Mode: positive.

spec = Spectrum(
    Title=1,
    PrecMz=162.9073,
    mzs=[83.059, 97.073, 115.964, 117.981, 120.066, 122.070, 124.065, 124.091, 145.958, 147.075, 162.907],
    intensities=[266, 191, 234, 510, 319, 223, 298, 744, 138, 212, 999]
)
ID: Not annotated. Elutes at 799 s.

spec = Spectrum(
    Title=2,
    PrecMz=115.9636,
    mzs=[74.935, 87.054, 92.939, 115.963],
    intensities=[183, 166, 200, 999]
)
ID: Reads as inorganic or metal-containing ion. This scan alone may not settle the call. Estimated probability 0.78. Elutes at 836 s.

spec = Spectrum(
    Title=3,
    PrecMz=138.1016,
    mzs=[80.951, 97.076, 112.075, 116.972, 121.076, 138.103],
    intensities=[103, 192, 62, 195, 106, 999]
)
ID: Ion formula probably C7H12N3+. Elutes at 841 s.

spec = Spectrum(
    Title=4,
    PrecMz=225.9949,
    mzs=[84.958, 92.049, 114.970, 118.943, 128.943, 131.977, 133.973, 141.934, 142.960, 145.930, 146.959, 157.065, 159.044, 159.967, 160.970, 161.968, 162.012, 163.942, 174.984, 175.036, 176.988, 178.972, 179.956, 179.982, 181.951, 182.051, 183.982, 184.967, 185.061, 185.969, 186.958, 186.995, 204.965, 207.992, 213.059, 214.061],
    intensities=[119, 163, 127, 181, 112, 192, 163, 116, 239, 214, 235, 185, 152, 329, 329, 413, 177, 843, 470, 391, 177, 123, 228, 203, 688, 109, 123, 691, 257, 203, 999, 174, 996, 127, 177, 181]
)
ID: Reads as inorganic or metal-containing ion. This scan alone may not settle the call. Estimated probability 0.78. Elutes at 897 s.

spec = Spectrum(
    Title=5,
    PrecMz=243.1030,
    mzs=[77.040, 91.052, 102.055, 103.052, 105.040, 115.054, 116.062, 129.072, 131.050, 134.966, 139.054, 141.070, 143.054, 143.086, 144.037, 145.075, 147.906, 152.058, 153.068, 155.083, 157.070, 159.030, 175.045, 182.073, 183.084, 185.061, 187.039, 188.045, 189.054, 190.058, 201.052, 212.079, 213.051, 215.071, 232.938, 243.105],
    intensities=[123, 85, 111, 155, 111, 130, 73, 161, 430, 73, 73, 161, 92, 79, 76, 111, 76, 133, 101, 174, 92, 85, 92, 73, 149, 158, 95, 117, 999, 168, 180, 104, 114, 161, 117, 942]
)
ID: Losses from the precursor: C2H4 to 215.071. Low-mass fragments fit 143.086 C11H11+, 141.070 C11H9+. Elutes at 898 s.

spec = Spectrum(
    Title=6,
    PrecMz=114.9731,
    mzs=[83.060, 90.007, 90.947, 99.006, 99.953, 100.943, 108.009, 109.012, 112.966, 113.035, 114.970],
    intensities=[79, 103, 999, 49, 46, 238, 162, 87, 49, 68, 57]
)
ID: Reads as inorganic or metal-containing ion. This scan alone may not settle the call. Estimated probability 0.78. Elutes at 900 s.

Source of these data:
Source: Citrus sinensis
Instrument: maXis 4G
Study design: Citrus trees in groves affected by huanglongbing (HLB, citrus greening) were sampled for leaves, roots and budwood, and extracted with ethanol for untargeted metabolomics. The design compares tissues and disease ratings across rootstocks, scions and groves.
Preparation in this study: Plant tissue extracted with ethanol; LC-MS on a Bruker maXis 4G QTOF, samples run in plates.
Genotype: rootstock: Sour Orange
Health: Survivor
Strain: Parson Brown
Hlb disease rating: 2
Material: Leaf
Title: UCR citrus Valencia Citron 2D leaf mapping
